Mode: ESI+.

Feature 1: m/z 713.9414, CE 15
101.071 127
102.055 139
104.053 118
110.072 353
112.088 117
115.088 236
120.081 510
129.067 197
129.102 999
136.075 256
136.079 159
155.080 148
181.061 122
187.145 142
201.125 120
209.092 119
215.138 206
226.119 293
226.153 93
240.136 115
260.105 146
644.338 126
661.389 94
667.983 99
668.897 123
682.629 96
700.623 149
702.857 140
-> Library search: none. Formula: undetermined. Low-mass fragments fit 120.081 C8H10N+, 115.088 C5H11N2O+, 102.055 C4H8NO2+, 101.071 C4H9N2O+. Commonly read as 120.081 (phenylalanine immonium), though other structures fit. The spectrum may be mixed. Observed at 602 s.

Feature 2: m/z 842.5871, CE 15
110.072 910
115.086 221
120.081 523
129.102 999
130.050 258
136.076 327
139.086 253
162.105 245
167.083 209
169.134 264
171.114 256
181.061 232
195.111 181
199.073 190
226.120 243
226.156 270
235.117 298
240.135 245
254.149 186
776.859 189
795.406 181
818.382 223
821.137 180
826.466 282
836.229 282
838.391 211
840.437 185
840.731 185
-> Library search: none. Formula: undetermined. Low-mass fragments fit 120.081 C8H10N+, 115.086 C5H11N2O+. Commonly read as 120.081 (phenylalanine immonium), though other structures fit. The spectrum may be mixed. Observed at 608 s.

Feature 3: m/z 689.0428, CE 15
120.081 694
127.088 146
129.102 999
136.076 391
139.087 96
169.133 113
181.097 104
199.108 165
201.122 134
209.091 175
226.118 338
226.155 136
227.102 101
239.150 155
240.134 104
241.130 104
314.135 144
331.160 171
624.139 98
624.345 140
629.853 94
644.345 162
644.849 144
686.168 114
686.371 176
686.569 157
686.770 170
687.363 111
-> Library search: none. Formula: undetermined. Low-mass fragments fit 127.088 C6H11N2O+, 120.081 C8H10N+. Commonly read as 120.081 (phenylalanine immonium), though other structures fit. The spectrum may be mixed. Observed at 604 s.

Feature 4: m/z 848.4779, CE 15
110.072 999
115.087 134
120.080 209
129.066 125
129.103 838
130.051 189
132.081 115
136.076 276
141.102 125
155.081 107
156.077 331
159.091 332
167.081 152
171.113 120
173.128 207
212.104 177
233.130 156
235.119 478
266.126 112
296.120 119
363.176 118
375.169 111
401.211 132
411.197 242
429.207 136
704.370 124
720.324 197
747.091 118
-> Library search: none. Formula: undetermined. Low-mass fragments fit 132.081 C9H10N+, 130.051 C5H8NO3+, 115.087 C5H11N2O+. The spectrum may be mixed. Observed at 605 s.

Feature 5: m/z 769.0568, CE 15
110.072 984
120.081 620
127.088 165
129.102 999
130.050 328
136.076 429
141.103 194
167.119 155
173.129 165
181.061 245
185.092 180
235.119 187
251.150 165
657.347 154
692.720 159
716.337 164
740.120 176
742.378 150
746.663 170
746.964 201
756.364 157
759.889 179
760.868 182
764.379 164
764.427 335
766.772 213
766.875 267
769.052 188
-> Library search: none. Formula: undetermined. Low-mass fragments fit 141.103 C7H13N2O+, 127.088 C6H11N2O+, 120.081 C8H10N+. Commonly read as 120.081 (phenylalanine immonium), though other structures fit. The spectrum may be mixed. Observed at 611 s.

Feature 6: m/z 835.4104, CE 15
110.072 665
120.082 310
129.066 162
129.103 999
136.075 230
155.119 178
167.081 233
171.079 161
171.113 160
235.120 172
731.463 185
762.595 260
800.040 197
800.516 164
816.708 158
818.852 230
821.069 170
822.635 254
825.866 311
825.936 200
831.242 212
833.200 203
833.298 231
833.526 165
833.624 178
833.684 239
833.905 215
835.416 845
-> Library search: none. Formula: undetermined. Low-mass fragments fit 129.066 C5H9N2O2+, 120.082 C8H10N+. Commonly read as 120.082 (phenylalanine immonium), though other structures fit. The spectrum may be mixed. Observed at 612 s.

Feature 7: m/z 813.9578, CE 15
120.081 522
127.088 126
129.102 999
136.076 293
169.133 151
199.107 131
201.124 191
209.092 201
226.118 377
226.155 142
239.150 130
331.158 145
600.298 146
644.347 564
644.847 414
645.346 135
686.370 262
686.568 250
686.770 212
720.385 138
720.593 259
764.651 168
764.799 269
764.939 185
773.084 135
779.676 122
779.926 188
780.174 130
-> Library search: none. Formula: undetermined. Low-mass fragments fit 127.088 C6H11N2O+, 120.081 C8H10N+. Commonly read as 120.081 (phenylalanine immonium), though other structures fit. The spectrum may be mixed. Observed at 604 s.

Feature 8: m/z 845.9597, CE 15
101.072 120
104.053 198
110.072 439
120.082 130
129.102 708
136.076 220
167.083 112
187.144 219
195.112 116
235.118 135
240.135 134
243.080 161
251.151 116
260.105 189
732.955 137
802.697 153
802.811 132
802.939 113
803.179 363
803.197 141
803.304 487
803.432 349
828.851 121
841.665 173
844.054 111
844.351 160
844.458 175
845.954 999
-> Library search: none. Formula: undetermined. Low-mass fragments fit 120.082 C8H10N+, 101.072 C4H9N2O+. Commonly read as 120.082 (phenylalanine immonium), though other structures fit. The spectrum may be mixed. Observed at 600 s.

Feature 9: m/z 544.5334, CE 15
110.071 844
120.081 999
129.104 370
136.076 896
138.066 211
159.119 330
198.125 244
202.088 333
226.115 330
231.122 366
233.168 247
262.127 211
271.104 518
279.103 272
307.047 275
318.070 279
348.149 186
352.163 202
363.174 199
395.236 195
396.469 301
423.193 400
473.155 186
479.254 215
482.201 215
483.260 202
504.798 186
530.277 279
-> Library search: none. Formula: undetermined. Low-mass fragments fit 138.066 C6H8N3O+, 129.104 C6H13N2O+, 120.081 C8H10N+. Commonly read as 120.081 (phenylalanine immonium), though other structures fit. The spectrum may be mixed. Observed at 608 s.

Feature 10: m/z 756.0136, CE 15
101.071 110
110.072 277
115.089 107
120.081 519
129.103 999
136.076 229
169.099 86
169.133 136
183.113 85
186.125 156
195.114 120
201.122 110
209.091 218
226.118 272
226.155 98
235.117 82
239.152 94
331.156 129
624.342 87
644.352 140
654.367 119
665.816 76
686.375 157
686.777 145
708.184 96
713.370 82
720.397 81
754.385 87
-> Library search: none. Formula: undetermined. Low-mass fragments fit 120.081 C8H10N+, 101.071 C4H9N2O+. Commonly read as 120.081 (phenylalanine immonium), though other structures fit. The spectrum may be mixed. Observed at 601 s.

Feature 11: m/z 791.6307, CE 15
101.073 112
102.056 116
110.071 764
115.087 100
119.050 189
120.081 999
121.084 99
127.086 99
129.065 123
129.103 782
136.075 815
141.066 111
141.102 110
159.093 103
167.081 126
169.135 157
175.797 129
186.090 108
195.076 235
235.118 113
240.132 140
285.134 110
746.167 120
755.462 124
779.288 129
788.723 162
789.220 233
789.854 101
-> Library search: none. Formula: undetermined. Low-mass fragments fit 169.135 C9H17N2O+, 120.081 C8H10N+, 115.087 C5H11N2O+, 102.056 C4H8NO2+. Commonly read as 120.081 (phenylalanine immonium), though other structures fit. The spectrum may be mixed. Observed at 616 s.

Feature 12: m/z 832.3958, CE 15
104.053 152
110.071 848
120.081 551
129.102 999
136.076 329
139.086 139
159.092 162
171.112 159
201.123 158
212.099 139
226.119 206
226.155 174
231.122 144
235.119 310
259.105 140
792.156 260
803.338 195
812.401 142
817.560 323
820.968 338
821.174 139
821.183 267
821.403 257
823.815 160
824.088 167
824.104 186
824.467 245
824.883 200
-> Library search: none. Formula: undetermined. Low-mass fragments fit 159.092 C10H11N2+, 120.081 C8H10N+. Commonly read as 159.092 (tryptophan immonium), 120.081 (phenylalanine immonium), though other structures fit. The spectrum may be mixed. Observed at 610 s.

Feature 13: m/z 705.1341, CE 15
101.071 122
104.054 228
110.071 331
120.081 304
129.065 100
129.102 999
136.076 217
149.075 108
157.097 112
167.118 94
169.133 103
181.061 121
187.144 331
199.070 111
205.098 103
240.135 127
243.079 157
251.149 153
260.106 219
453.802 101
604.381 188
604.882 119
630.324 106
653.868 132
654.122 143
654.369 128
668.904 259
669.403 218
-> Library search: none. Formula: undetermined. Low-mass fragments fit 120.081 C8H10N+, 110.071 C5H8N3+, 101.071 C4H9N2O+. Commonly read as 120.081 (phenylalanine immonium), 110.071 (histidine immonium), though other structures fit. The spectrum may be mixed. Observed at 600 s.

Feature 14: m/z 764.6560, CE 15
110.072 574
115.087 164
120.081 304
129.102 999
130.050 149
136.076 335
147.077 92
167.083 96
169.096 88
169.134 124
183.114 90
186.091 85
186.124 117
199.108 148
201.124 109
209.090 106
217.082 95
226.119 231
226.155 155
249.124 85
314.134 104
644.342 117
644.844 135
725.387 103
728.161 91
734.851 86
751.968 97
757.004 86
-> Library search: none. Formula: undetermined. Low-mass fragments fit 130.050 C5H8NO3+, 120.081 C8H10N+, 115.087 C5H11N2O+. Commonly read as 120.081 (phenylalanine immonium), though other structures fit. The spectrum may be mixed. Observed at 605 s.

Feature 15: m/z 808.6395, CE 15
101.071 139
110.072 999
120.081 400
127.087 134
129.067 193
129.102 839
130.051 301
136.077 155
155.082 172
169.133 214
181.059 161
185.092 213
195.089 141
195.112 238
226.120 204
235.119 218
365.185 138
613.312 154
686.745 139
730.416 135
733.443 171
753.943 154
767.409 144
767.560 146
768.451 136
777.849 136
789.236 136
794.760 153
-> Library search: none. Formula: undetermined. Low-mass fragments fit 136.077 C8H10NO+, 130.051 C5H8NO3+, 120.081 C8H10N+, 101.071 C4H9N2O+. Commonly read as 136.077 (tyrosine immonium), 120.081 (phenylalanine immonium), though other structures fit. The spectrum may be mixed. Observed at 614 s.

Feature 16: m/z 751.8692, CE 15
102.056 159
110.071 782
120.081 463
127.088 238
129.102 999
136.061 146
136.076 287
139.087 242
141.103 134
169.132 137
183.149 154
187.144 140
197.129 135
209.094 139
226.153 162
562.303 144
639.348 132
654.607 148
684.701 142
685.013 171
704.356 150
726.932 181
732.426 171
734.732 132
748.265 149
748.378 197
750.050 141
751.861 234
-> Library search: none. Formula: undetermined. Low-mass fragments fit 141.103 C7H13N2O+, 120.081 C8H10N+, 102.056 C4H8NO2+. Commonly read as 120.081 (phenylalanine immonium), though other structures fit. The spectrum may be mixed. Observed at 613 s.

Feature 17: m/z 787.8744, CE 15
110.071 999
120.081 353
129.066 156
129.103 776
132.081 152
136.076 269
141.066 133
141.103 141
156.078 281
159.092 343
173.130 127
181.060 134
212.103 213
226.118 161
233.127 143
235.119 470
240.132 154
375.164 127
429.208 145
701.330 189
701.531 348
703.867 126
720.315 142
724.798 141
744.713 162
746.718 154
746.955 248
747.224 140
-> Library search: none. Formula: undetermined. Low-mass fragments fit 159.092 C10H11N2+, 141.066 C6H9N2O2+, 132.081 C9H10N+, 120.081 C8H10N+. Commonly read as 159.092 (tryptophan immonium), 120.081 (phenylalanine immonium), though other structures fit. The spectrum may be mixed. Observed at 607 s.

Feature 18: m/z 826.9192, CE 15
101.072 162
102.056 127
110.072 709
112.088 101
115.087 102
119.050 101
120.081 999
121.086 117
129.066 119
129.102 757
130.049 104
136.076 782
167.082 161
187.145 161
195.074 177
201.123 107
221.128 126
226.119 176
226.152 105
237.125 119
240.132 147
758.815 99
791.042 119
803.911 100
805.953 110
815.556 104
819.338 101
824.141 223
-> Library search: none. Formula: undetermined. Low-mass fragments fit 120.081 C8H10N+, 115.087 C5H11N2O+, 102.056 C4H8NO2+, 101.072 C4H9N2O+. Commonly read as 120.081 (phenylalanine immonium), though other structures fit. The spectrum may be mixed. Observed at 617 s.

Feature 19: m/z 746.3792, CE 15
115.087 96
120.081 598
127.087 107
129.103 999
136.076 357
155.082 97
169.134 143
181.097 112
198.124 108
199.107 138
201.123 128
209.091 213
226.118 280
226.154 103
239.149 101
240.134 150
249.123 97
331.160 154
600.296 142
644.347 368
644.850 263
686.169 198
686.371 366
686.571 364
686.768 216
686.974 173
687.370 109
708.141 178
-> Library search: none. Formula: undetermined. Low-mass fragments fit 120.081 C8H10N+, 115.087 C5H11N2O+. Commonly read as 120.081 (phenylalanine immonium), though other structures fit. The spectrum may be mixed. Observed at 603 s.

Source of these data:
MS platform: Waters SYNAPT G2-S
